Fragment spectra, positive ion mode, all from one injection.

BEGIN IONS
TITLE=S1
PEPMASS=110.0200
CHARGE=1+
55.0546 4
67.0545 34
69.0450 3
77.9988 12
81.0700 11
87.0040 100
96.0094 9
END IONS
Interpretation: Reads as magnesium adduct ion (MgC2H4N3O+). This scan alone may not settle the call. Estimated probability 0.90. Retention 262 s.

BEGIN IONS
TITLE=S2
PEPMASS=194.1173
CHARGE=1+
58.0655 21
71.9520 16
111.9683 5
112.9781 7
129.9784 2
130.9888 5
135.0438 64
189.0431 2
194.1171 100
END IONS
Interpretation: Likely formula C11H16NO2 ([M]+, ion C11H16NO2+). Estimated probability 0.81. Retention 223 s.
Peak formulas, by exact mass: 194.1171: precursor; 135.0438: C8H7O2+ (C3H9N lost); 58.0655: C3H8N+
Ranked candidates for C11H16NO2 [M]+: (4-carboxyphenyl)methyl-trimethylazanium, C[N+](C)(C)Cc1ccc(C(=O)O)cc1: 0.48; (3-carboxyphenyl)methyl-trimethylazanium, C[N+](C)(C)Cc1cccc(C(=O)O)c1: 0.03; something else: 0.49

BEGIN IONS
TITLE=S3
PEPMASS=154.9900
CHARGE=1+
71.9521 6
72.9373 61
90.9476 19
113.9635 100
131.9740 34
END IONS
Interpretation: Likely inorganic or metal-containing ion. Estimated probability 0.80. Retention 205 s.

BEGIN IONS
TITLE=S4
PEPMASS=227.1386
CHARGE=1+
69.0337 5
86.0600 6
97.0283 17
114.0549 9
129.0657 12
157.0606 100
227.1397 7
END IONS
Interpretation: Likely pentobarbital, CCCC(C)C1(CC)C(=O)NC(=O)NC1=O (C11H18N2O3, [M+H]+). Likely class: Azolidines. Estimated probability 0.74. Retention 247 s.
Peak formulas, by exact mass: 227.1397: precursor; 157.0606: C6H9N2O3+ from *C1(CC)C(=O)NC(=O)NC1=O; 129.0657: C5H9N2O2+ (C6H10O lost); 114.0549: C5H8NO2+; 97.0283: C5H5O2+; 86.0600: C4H8NO+; 69.0337: C4H5O+
Ranked candidates for C11H18N2O3 [M+H]+: pentobarbital, CCCC(C)C1(CC)C(=O)NC(=O)NC1=O: 0.74; something else: 0.26

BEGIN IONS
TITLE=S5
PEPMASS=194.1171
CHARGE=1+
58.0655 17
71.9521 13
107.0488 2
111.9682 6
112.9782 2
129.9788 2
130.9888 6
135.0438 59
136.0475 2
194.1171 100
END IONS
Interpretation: Likely formula C11H16NO2 ([M]+, ion C11H16NO2+). Estimated probability 0.81. Retention 235 s.
Peak formulas, by exact mass: 194.1171: precursor; 135.0438: C8H7O2+ (C3H9N lost); 58.0655: C3H8N+
Ranked candidates for C11H16NO2 [M]+: (4-carboxyphenyl)methyl-trimethylazanium, C[N+](C)(C)Cc1ccc(C(=O)O)cc1: 0.48; (3-carboxyphenyl)methyl-trimethylazanium, C[N+](C)(C)Cc1cccc(C(=O)O)c1: 0.03; something else: 0.49

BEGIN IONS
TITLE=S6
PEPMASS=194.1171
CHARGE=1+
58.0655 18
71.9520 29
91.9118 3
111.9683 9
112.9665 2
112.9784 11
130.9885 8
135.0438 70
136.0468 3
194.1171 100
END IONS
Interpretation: Likely formula C11H16NO2 ([M]+, ion C11H16NO2+). Estimated probability 0.81. Retention 246 s.
Peak formulas, by exact mass: 194.1171: precursor; 135.0438: C8H7O2+ (C3H9N lost); 58.0655: C3H8N+
Ranked candidates for C11H16NO2 [M]+: (4-carboxyphenyl)methyl-trimethylazanium, C[N+](C)(C)Cc1ccc(C(=O)O)cc1: 0.48; (3-carboxyphenyl)methyl-trimethylazanium, C[N+](C)(C)Cc1cccc(C(=O)O)c1: 0.03; something else: 0.49

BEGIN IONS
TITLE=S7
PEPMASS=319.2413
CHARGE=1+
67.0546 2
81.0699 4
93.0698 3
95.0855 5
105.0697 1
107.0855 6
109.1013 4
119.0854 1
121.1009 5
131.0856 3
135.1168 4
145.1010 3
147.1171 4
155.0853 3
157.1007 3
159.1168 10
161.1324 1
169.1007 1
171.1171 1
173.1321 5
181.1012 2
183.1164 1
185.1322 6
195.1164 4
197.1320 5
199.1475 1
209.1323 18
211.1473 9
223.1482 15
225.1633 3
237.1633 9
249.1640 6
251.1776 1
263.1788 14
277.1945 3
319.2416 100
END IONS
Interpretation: Tentative composition C24H31+. Estimated probability 0.77. Retention 270 s.
Peak formulas, by exact mass: 319.2416: precursor; 277.1945: C21H25+ (C3H6 lost); 263.1788: C20H23+ (C4H8 lost); 249.1640: C19H21+ (C5H10 lost); 237.1633: C18H21+ (C6H10 lost); 225.1633: C17H21+ (C7H10 lost); 223.1482: C17H19+ (C7H12 lost); 211.1473: C16H19+; 209.1323: C16H17+; 199.1475: C15H19+; 197.1320: C15H17+; 195.1164: C15H15+; 185.1322: C14H17+; 183.1164: C14H15+; 181.1012: C14H13+; 173.1321: C13H17+; 171.1171: C13H15+; 169.1007: C13H13+; 161.1324: C12H17+; 159.1168: C12H15+; 157.1007: C12H13+; 155.0853: C12H11+; 147.1171: C11H15+; 145.1010: C11H13+; 135.1168: C10H15+; 131.0856: C10H11+; 121.1009: C9H13+; 119.0854: C9H11+; 109.1013: C8H13+; 107.0855: C8H11+; 105.0697: C8H9+; 95.0855: C7H11+; 93.0698: C7H9+; 81.0699: C6H9+; 67.0546: C5H7+

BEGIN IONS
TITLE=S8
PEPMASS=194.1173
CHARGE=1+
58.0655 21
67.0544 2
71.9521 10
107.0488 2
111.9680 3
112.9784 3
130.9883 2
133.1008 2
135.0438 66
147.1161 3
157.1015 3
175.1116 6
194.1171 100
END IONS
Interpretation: Likely formula C11H16NO2 ([M]+, ion C11H16NO2+). Estimated probability 0.79. Retention 202 s.
Peak formulas, by exact mass: 194.1171: precursor; 135.0438: C8H7O2+ (C3H9N lost); 58.0655: C3H8N+
Ranked candidates for C11H16NO2 [M]+: (4-carboxyphenyl)methyl-trimethylazanium, C[N+](C)(C)Cc1ccc(C(=O)O)cc1: 0.48; (3-carboxyphenyl)methyl-trimethylazanium, C[N+](C)(C)Cc1cccc(C(=O)O)c1: 0.03; something else: 0.49

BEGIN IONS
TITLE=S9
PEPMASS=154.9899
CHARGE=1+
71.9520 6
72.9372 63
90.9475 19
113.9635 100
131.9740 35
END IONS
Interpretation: Likely inorganic or metal-containing ion. Estimated probability 0.80. Retention 269 s.

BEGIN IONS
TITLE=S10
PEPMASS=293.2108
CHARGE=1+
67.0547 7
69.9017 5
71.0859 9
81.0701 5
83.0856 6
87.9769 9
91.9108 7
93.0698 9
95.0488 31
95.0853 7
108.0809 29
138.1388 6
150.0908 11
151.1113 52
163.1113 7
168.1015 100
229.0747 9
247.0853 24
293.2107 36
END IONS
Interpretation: Ion formula C18H29O3+; adduct and structure open. This scan alone may not settle the call. Some main peaks are unassigned, so the spectrum may be mixed. Retention 239 s.

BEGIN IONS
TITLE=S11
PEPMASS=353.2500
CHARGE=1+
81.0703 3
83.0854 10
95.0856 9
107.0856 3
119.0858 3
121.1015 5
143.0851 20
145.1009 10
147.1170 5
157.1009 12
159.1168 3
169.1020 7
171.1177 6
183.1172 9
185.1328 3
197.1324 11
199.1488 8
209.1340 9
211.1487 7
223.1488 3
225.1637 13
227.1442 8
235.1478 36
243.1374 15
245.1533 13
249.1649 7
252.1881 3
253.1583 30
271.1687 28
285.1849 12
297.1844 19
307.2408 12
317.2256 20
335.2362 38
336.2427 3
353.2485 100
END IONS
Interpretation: Low-mass fragments fit 147.1170 C11H15+, 145.1009 C11H13+, 143.0851 C11H11+, 121.1015 C9H13+, 119.0858 C9H11+, 107.0856 C8H11+, 95.0856 C7H11+, 83.0854 C6H11+, 81.0703 C6H9+. Retention 277 s.

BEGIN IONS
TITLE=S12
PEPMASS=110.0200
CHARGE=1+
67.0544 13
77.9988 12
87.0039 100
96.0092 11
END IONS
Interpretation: Reads as magnesium adduct ion (MgC2H4N3O+). This scan alone may not settle the call. Estimated probability 0.90. Retention 276 s.

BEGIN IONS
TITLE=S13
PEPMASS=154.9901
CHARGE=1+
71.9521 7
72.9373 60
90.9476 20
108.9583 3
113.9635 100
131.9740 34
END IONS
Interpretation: Likely inorganic or metal-containing ion. Estimated probability 0.80. Retention 224 s.

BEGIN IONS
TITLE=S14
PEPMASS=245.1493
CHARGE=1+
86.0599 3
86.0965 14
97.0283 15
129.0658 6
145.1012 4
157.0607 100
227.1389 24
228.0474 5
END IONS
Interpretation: Likely formula C11H20N2O4 ([M+H]+, ion C11H21N2O4+). Estimated probability 0.83. Retention 240 s.
Peak formulas, by exact mass: 227.1389: C11H19N2O3+ (H2O lost); 157.0607: C6H9N2O3+ (C5H12O lost); 129.0658: C5H9N2O2+; 97.0283: C5H5O2+; 86.0965: C5H12N+

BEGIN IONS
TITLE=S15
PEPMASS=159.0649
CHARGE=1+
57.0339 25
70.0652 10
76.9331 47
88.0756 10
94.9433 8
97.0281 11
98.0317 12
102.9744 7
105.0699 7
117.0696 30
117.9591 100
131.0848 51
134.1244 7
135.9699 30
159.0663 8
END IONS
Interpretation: Likely inorganic or metal-containing ion. This scan alone may not settle the call. Estimated probability 0.78. Retention 262 s.

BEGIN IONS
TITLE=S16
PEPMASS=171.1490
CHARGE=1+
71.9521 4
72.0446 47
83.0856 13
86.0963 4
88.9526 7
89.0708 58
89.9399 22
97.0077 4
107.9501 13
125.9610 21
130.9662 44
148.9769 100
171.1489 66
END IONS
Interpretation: Tentative composition C9H19N2O+. Retention 217 s.

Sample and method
Organism or sample type: Rattus
Mass spectrometer: Q Exactive
Preparation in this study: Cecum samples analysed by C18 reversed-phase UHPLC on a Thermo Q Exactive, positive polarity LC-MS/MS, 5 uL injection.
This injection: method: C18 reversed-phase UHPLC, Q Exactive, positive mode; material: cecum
Dataset: SEED - Rat Cecum
